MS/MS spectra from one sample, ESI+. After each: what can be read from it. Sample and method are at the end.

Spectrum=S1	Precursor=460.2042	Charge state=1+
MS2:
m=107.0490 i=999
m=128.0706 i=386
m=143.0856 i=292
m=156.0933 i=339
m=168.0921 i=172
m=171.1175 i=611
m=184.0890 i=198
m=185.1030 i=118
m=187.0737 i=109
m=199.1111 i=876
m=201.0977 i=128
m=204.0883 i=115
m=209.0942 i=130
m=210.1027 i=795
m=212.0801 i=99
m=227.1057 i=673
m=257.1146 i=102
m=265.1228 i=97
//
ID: Fragments with one fitting formula: 171.1175 C13H15+, 143.0856 C11H11+. No formula scored well. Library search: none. RT = 362 s

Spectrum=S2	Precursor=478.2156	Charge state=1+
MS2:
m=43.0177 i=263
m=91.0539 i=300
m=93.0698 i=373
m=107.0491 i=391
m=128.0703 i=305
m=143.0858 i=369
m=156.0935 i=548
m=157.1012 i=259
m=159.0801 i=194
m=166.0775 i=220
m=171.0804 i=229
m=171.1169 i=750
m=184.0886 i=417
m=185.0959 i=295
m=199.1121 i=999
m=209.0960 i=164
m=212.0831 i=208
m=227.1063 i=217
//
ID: Fragments with one fitting formula: 171.1169 C13H15+, 157.1012 C12H13+, 143.0858 C11H11+, 93.0698 C7H9+, 91.0539 C7H7+, 43.0177 C2H3O+. Possible markers: 91.0539 (benzyl or tropylium). No formula scored well. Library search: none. RT = 351 s

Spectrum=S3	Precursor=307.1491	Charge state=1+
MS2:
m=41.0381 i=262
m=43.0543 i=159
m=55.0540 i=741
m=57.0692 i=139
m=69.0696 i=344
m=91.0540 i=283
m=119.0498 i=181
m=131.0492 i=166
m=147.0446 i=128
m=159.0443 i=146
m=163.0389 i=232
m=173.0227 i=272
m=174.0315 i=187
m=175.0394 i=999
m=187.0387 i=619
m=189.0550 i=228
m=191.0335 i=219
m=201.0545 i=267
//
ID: Fragments with one fitting formula: 91.0540 C7H7+, 69.0696 C5H9+, 57.0692 C4H9+, 55.0540 C4H7+, 43.0543 C3H7+, 41.0381 C3H5+. Possible markers: 91.0540 (benzyl or tropylium). No formula scored well. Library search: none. RT = 356 s

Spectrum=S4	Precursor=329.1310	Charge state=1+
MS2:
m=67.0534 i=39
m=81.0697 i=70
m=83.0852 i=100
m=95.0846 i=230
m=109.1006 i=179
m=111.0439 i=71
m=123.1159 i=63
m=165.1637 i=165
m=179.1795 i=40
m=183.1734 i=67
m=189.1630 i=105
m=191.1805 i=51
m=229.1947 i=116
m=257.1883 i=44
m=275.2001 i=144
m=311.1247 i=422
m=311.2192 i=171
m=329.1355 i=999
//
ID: Fragments with one fitting formula: 123.1159 C9H15+, 109.1006 C8H13+, 83.0852 C6H11+, 81.0697 C6H9+. No formula scored well. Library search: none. RT = 362 s

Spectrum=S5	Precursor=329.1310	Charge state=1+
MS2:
m=55.0535 i=260 = C4H7+
m=57.0697 i=381 = C4H9+
m=67.0539 i=745 = C5H7+
m=69.0700 i=259 = C5H9+
m=81.0699 i=801 = C6H9+
m=83.0857 i=430 = C6H11+
m=85.0285 i=310 = C4H5O2+
m=91.0535 i=286 = C7H7+
m=95.0855 i=999 = C7H11+
m=97.1001 i=249 = C7H13+
m=105.0698 i=250 = C8H9+
m=109.1007 i=679 = C8H13+
m=117.0707 i=170 = C9H9+
m=119.0845 i=254 = C9H11+
m=121.1001 i=157 = C9H13+
m=133.1003 i=212 = C10H13+
m=189.1629 i=234
m=311.1245 i=418
//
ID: Best ion formula, uncertain: C18H21N2O2S+. A better scan would help confirm this. Confidence 0.76. RT = 362 s

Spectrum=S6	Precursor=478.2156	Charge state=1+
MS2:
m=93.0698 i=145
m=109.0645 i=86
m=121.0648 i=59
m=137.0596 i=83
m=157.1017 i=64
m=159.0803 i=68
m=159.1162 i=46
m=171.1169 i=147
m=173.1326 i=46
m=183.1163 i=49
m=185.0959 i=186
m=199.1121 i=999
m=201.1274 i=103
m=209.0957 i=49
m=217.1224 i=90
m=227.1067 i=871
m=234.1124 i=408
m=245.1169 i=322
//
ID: Fragments with one fitting formula: 171.1169 C13H15+, 157.1017 C12H13+, 93.0698 C7H9+. No formula scored well. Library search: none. RT = 352 s

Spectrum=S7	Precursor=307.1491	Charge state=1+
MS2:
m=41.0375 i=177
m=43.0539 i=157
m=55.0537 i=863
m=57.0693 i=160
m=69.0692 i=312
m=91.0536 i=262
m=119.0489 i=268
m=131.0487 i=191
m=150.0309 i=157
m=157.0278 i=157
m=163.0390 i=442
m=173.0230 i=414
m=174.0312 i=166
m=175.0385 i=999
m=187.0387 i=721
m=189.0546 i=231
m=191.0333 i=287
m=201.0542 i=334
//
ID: Fragments with one fitting formula: 91.0536 C7H7+, 69.0692 C5H9+, 57.0693 C4H9+, 55.0537 C4H7+, 43.0539 C3H7+, 41.0375 C3H5+. Possible markers: 91.0536 (benzyl or tropylium). No formula scored well. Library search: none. RT = 361 s

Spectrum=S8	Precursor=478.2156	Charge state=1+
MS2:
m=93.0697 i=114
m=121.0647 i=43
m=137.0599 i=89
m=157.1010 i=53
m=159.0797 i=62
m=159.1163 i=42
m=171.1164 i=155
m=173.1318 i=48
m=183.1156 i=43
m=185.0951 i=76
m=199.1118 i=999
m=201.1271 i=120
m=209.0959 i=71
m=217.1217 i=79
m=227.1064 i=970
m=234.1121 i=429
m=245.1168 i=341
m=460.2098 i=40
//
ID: Fragments with one fitting formula: 171.1164 C13H15+, 157.1010 C12H13+, 93.0697 C7H9+. No formula scored well. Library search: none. RT = 364 s

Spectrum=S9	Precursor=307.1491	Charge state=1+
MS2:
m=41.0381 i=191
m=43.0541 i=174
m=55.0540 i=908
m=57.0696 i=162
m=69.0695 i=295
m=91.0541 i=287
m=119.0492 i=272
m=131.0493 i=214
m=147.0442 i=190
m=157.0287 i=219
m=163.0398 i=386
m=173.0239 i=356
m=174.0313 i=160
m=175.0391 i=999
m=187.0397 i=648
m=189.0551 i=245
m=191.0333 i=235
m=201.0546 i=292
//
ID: Fragments with one fitting formula: 91.0541 C7H7+, 69.0695 C5H9+, 57.0696 C4H9+, 55.0540 C4H7+, 43.0541 C3H7+, 41.0381 C3H5+. Possible markers: 91.0541 (benzyl or tropylium). No formula scored well. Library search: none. RT = 360 s

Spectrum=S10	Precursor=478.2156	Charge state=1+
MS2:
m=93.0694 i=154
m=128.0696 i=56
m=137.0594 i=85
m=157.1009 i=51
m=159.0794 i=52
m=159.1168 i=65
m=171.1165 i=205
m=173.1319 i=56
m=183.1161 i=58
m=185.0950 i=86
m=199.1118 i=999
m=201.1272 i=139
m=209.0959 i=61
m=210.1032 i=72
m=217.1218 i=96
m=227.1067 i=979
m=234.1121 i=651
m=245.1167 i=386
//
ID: Fragments with one fitting formula: 173.1319 C13H17+, 171.1165 C13H15+, 159.1168 C12H15+, 157.1009 C12H13+, 93.0694 C7H9+. No formula scored well. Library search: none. RT = 360 s

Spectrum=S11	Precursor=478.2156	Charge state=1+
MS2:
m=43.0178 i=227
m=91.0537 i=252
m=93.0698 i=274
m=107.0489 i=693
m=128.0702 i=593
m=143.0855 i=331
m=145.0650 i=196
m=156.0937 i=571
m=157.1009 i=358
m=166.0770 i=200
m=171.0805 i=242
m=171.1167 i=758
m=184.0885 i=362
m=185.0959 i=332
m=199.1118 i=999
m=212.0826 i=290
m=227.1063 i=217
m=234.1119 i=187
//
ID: Fragments with one fitting formula: 171.1167 C13H15+, 157.1009 C12H13+, 143.0855 C11H11+, 93.0698 C7H9+, 91.0537 C7H7+, 43.0178 C2H3O+. Possible markers: 91.0537 (benzyl or tropylium). No formula scored well. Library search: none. RT = 355 s

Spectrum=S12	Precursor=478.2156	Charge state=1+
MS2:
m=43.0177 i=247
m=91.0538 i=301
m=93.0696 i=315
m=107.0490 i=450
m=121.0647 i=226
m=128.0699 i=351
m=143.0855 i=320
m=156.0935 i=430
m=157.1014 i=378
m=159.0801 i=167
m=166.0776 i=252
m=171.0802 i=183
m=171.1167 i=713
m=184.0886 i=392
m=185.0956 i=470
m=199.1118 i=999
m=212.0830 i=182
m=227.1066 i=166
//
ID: Fragments with one fitting formula: 171.1167 C13H15+, 157.1014 C12H13+, 143.0855 C11H11+, 93.0696 C7H9+, 91.0538 C7H7+, 43.0177 C2H3O+. Possible markers: 91.0538 (benzyl or tropylium). No formula scored well. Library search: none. RT = 352 s

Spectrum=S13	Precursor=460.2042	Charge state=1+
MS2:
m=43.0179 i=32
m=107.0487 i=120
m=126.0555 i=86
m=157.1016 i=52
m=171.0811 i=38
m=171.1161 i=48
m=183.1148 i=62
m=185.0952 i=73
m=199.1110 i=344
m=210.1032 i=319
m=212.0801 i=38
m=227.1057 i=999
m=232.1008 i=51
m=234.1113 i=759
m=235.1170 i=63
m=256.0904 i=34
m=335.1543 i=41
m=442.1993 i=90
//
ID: Fragments with one fitting formula: 157.1016 C12H13+, 126.0555 C6H8NO2+. No formula scored well. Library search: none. RT = 362 s

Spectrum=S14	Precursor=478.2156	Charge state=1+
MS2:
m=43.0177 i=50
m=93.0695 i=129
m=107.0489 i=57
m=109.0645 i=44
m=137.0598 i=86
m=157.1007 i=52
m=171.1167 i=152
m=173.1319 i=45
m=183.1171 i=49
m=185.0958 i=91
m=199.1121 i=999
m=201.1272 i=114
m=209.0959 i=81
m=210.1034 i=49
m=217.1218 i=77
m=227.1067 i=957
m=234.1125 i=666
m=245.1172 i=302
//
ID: Fragments with one fitting formula: 171.1167 C13H15+, 157.1007 C12H13+, 93.0695 C7H9+, 43.0177 C2H3O+. No formula scored well. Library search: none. RT = 363 s

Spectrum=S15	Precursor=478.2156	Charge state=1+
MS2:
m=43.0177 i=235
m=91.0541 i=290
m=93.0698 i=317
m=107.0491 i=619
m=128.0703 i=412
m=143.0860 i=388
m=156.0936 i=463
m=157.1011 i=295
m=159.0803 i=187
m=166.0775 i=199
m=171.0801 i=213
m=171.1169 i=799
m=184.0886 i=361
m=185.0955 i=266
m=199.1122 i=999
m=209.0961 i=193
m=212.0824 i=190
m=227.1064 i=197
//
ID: Fragments with one fitting formula: 171.1169 C13H15+, 157.1011 C12H13+, 143.0860 C11H11+, 93.0698 C7H9+, 91.0541 C7H7+, 43.0177 C2H3O+. Possible markers: 91.0541 (benzyl or tropylium). No formula scored well. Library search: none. RT = 363 s

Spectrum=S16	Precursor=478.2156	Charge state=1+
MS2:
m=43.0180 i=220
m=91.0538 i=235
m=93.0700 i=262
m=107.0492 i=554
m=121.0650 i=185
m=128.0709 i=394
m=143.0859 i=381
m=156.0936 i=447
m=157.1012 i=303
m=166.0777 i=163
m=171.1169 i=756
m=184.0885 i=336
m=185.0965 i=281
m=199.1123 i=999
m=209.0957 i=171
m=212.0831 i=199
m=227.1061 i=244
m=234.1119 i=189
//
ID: Fragments with one fitting formula: 171.1169 C13H15+, 157.1012 C12H13+, 143.0859 C11H11+, 128.0709 C6H10NO2+, 121.0650 C8H9O+, 93.0700 C7H9+, 91.0538 C7H7+, 43.0180 C2H3O+. Possible markers: 91.0538 (benzyl or tropylium). No formula scored well. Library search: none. RT = 356 s

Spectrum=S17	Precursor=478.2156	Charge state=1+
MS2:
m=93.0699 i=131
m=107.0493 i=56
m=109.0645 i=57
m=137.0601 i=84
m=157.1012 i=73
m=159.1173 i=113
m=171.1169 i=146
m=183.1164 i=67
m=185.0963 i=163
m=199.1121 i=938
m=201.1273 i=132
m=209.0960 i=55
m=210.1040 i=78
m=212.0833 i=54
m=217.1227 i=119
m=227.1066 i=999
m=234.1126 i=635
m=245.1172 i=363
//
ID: Fragments with one fitting formula: 171.1169 C13H15+, 159.1173 C12H15+, 157.1012 C12H13+, 107.0493 C7H7O+, 93.0699 C7H9+. No formula scored well. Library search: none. RT = 356 s

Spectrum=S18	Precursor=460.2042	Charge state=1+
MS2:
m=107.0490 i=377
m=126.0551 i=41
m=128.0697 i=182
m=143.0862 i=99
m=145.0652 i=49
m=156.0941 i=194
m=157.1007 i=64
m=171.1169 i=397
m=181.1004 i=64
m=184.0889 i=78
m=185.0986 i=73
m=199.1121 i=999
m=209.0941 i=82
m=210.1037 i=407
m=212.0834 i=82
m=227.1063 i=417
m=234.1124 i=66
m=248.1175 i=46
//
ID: Fragments with one fitting formula: 171.1169 C13H15+, 157.1007 C12H13+, 143.0862 C11H11+. Formula candidates: C27H30N3O2S+, score 0.20. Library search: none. RT = 358 s

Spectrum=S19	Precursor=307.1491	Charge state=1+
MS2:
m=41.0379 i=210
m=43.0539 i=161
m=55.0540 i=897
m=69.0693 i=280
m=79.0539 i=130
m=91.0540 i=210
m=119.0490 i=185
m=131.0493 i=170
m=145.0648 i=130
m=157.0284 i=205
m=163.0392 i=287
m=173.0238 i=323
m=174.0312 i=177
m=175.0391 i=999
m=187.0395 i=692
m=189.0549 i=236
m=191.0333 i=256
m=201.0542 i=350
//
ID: Best ion formula, uncertain: C15H24NaO5+. The call may need more than this one scan. RT = 363 s

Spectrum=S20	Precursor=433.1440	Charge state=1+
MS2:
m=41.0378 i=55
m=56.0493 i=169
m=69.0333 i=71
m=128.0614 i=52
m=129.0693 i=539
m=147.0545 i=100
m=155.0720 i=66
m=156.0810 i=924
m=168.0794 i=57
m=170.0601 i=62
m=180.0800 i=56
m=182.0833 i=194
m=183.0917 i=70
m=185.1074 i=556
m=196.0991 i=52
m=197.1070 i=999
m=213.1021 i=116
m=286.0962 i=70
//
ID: Fragments with one fitting formula: 156.0810 C11H10N+, 129.0693 C10H9+, 56.0493 C3H6N+, 41.0378 C3H5+. Formula candidates: C17H25N2O11+, score 0.27. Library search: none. RT = 353 s

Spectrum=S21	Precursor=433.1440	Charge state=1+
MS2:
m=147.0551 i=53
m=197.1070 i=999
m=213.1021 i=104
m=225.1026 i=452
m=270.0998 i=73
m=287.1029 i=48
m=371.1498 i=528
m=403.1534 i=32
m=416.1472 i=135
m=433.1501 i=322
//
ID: Formula candidates: C18H29N2O6S2+, score 0.14. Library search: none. RT = 355 s

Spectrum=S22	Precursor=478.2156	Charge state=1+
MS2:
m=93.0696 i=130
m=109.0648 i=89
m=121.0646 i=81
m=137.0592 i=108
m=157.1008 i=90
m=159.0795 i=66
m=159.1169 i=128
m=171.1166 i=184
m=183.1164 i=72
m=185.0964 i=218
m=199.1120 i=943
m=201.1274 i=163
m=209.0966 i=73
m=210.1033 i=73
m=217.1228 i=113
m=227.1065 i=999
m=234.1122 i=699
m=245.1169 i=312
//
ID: Fragments with one fitting formula: 171.1166 C13H15+, 159.1169 C12H15+, 157.1008 C12H13+, 93.0696 C7H9+. No formula scored well. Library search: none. RT = 355 s

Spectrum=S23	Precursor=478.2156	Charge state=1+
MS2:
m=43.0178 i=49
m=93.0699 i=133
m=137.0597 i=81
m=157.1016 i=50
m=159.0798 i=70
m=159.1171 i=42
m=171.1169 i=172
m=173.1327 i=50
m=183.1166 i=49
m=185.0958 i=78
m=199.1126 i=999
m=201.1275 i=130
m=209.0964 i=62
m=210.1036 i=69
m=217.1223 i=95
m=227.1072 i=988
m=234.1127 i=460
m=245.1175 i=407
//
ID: Fragments with one fitting formula: 173.1327 C13H17+, 171.1169 C13H15+, 157.1016 C12H13+, 93.0699 C7H9+. No formula scored well. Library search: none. RT = 359 s

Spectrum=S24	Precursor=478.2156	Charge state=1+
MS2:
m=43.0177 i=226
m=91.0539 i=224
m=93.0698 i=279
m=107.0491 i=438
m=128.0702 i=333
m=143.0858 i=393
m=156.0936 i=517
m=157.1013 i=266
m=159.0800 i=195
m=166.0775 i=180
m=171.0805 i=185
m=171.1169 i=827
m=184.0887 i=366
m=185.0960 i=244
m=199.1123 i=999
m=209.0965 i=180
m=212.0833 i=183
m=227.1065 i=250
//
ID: Fragments with one fitting formula: 171.1169 C13H15+, 157.1013 C12H13+, 143.0858 C11H11+, 93.0698 C7H9+, 91.0539 C7H7+, 43.0177 C2H3O+. Possible markers: 91.0539 (benzyl or tropylium). No formula scored well. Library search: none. RT = 357 s

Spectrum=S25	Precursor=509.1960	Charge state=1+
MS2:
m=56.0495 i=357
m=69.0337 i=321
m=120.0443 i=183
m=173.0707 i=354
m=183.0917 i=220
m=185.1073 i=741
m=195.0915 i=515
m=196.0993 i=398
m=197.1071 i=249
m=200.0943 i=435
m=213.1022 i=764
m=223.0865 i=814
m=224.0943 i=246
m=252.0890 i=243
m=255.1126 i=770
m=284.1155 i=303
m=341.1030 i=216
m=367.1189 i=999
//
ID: Fragments with one fitting formula: 56.0495 C3H6N+. No formula scored well. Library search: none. RT = 364 s

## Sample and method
Species: Penicillium atrosanguineum
Mass spectrometer: 6545 Q-TOF LC/MS
Preparation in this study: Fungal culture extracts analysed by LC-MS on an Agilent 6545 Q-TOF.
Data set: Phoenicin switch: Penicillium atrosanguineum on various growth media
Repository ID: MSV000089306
